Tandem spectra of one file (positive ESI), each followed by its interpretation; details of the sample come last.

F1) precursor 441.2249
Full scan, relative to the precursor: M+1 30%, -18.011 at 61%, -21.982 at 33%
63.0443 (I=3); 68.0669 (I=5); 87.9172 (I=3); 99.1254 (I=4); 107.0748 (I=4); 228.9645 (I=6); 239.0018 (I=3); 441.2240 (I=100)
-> Ion formula probably C24H34NaO6+. This scan alone may not settle the call. RT 186 s. Energy setting: 23.

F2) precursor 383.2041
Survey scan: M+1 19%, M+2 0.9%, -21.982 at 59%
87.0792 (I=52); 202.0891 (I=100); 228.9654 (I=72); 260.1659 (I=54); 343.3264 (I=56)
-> Ion formula probably C18H32NaO7+. This scan alone may not settle the call. Much of the strong signal is not assigned to this ion. RT 186 s. Energy setting: 23.

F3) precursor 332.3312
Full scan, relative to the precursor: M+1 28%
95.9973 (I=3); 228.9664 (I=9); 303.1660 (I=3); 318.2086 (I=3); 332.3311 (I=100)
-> The ion is C23H42N+. This scan alone may not settle the call. RT 186 s. Energy setting: 23.

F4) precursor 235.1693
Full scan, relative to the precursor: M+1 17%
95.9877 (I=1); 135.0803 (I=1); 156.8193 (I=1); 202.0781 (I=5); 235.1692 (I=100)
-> Ion formula probably C15H23O2+. This scan alone may not settle the call. RT 187 s. Energy setting: 23.

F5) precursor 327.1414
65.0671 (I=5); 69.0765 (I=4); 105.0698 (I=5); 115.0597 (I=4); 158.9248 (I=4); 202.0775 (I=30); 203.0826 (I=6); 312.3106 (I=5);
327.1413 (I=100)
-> Ion formula probably C14H24NaO7+. This ion alone may not settle the call. The spectrum may be mixed. RT 188 s. Energy setting: 23.

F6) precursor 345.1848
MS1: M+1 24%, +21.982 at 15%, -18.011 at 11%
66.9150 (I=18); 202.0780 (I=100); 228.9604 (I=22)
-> Ion formula probably C24H25O2+. This scan alone may not settle the call. (p = 0.74). RT 188 s. Energy setting: 23.

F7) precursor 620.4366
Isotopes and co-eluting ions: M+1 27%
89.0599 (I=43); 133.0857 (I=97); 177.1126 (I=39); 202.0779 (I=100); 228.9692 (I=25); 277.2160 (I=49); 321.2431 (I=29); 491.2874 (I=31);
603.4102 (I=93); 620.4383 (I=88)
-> Mass differences fit NH3 to 603.4102. [M+NH4]+ of C32H58O10; a weak lead is CCCCCCCCc1ccc(OCCOCCOCCOCCOCCOCCOCCOCCOCCO)cc1 or something close to it. (p = 0.50). RT 188 s. Energy setting: 23.
Structure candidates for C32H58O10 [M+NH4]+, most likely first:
- 0.34 CCCCCCCCc1ccc(OCCOCCOCCOCCOCCOCCOCCOCCOCCO)cc1
- 0.04 CC(C)CCCCCc1ccc(OCCOCCOCCOCCOCCOCCOCCOCCOCCO)cc1
- 0.62 none of these

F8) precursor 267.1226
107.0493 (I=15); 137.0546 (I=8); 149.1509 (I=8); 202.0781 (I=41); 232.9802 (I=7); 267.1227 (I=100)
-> The ion is C14H19O5+. This scan alone may not settle the call. The spectrum may be mixed. RT 188 s. Energy setting: 23.

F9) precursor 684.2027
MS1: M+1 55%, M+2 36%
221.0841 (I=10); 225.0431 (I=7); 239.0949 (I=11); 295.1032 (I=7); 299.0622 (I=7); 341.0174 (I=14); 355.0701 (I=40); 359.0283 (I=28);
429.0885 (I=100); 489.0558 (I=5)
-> Likely siloxane background ion. (p = 0.95). RT 189 s. Energy setting: 23.

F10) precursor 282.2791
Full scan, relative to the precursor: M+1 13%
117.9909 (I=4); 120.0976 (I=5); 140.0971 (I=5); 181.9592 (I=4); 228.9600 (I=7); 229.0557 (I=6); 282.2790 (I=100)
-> Ion formula probably C18H36NO+. RT 189 s. Energy setting: 23.

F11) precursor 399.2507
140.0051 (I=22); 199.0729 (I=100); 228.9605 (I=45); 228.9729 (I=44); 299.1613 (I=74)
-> [M+H]+ of C18H39O7P; best candidate, uncertain: Tri(butoxyethyl)phosphate, CCCCOCCOP(=O)(OCCOCCCC)OCCOCCCC. Likely class: Organic phosphoric acids and derivatives. This scan alone may not settle the call. (p = 0.61) The spectrum may be mixed. RT 190 s. Energy setting: 23.
Structure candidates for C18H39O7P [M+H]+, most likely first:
- 0.61 Tri(butoxyethyl)phosphate, CCCCOCCOP(=O)(OCCOCCCC)OCCOCCCC
- 0.05 tris[1-(2-methylpropoxy)ethyl] phosphate, CC(C)COC(C)OP(=O)(OC(C)OCC(C)C)OC(C)OCC(C)C
- 0.03 tris(1-propoxypropyl) phosphate, CCCOC(CC)OP(=O)(OC(CC)OCCC)OC(CC)OCCC
- 0.31 none of these

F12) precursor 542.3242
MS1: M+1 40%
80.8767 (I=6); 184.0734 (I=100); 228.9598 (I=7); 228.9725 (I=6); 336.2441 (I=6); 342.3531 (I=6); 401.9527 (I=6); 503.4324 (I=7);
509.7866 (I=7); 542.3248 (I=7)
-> A weak lead: LPC 20:5, C28H48NO7P, [M+H]+. (p = 0.52). RT 190 s. Energy setting: 23.

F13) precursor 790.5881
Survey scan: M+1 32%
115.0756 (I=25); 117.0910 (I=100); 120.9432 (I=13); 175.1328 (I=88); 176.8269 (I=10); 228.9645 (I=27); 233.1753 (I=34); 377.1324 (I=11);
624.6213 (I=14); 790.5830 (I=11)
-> Likely CC(O)COC(C)COC(C)COC(C)COC(C)COC(C)COC(C)COC(C)COC(C)COC(C)COC(C)COC(C)COC(C)CO (C39H80O14, [M+NH4]+). Likely class: Organooxygen compounds. (p = 0.72). RT 190 s. Energy setting: 23.
Structure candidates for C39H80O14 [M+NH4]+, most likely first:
- 0.72 CC(O)COC(C)COC(C)COC(C)COC(C)COC(C)COC(C)COC(C)COC(C)COC(C)COC(C)COC(C)COC(C)CO
- 0.28 none of these

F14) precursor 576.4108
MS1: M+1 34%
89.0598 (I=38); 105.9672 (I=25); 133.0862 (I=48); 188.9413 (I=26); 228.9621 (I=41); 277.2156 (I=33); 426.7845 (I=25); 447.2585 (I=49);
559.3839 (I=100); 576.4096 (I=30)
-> Mass differences fit NH3 to 559.3839. [M+NH4]+ of C30H54O9; best candidate, uncertain: Anapoe-X-114, CC(C)(C)CC(C)(C)c1ccc(OCCOCCOCCOCCOCCOCCOCCOCCO)cc1. This scan alone may not settle the call. (p = 0.69). RT 191 s. Energy setting: 23.
Structure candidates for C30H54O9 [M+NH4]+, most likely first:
- 0.69 Anapoe-X-114, CC(C)(C)CC(C)(C)c1ccc(OCCOCCOCCOCCOCCOCCOCCOCCO)cc1
- 0.05 CCCCCCCCc1ccc(OCCOCCOCCOCCOCCOCCOCCOCCO)cc1
- 0.26 none of these

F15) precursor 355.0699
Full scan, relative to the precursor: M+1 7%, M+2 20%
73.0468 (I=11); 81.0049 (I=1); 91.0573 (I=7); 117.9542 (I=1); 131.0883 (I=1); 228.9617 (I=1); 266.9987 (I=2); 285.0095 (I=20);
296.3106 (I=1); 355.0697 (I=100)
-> Likely siloxane background ion. (p = 0.95). RT 191 s. Energy setting: 23.

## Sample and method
Organism: Homo sapiens
Mass spectrometer: Thermo Orbitrap Exploris 240
Preparation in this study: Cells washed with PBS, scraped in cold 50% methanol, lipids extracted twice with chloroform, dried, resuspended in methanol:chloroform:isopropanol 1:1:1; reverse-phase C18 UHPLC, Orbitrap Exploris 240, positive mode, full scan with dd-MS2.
Material: cultured fibroblast cells
Time: 24 hours post infection
Strain: HFF-hTERT fibroblasts
Treatment: HCMV infection (TB40/E-GFP)
Dataset: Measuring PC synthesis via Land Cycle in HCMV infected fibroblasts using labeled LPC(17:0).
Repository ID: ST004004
